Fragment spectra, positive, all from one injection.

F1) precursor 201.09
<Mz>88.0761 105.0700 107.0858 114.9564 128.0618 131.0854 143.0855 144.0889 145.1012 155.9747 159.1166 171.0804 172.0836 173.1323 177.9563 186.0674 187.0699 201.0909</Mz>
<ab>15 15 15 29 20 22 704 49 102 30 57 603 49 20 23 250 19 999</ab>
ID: Low-mass fragments fit 145.1012 C11H13+, 143.0855 C11H11+. Retention time: 6.0 min.

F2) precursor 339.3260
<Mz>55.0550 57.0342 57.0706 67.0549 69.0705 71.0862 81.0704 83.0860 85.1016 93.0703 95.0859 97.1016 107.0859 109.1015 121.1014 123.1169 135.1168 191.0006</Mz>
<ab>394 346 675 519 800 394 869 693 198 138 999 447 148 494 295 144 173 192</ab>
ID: Low-mass fragments fit 123.1169 C9H15+, 109.1015 C8H13+, 107.0859 C8H11+, 97.1016 C7H13+, 95.0859 C7H11+, 93.0703 C7H9+, 85.1016 C6H13+, 83.0860 C6H11+, 81.0704 C6H9+, 71.0862 C5H11+, 69.0705 C5H9+, 67.0549 C5H7+. Retention time: 6.1 min.

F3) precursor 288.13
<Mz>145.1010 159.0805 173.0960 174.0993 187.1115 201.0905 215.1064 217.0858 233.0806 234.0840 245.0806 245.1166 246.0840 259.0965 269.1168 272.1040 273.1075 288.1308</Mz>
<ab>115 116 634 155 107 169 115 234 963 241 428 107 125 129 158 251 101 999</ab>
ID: No confident match or formula. Retention time: 6.4 min.

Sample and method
Organism: Euphorbiaceae
Instrument: Q-Exactive Plus
Preparation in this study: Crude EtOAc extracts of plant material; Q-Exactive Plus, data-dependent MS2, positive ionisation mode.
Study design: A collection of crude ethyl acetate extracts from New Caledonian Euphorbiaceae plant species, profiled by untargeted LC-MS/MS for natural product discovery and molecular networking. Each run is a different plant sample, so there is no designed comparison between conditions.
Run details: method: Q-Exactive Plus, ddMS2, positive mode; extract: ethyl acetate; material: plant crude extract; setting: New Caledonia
Project: New Caledonian Euphorbiaceae part1
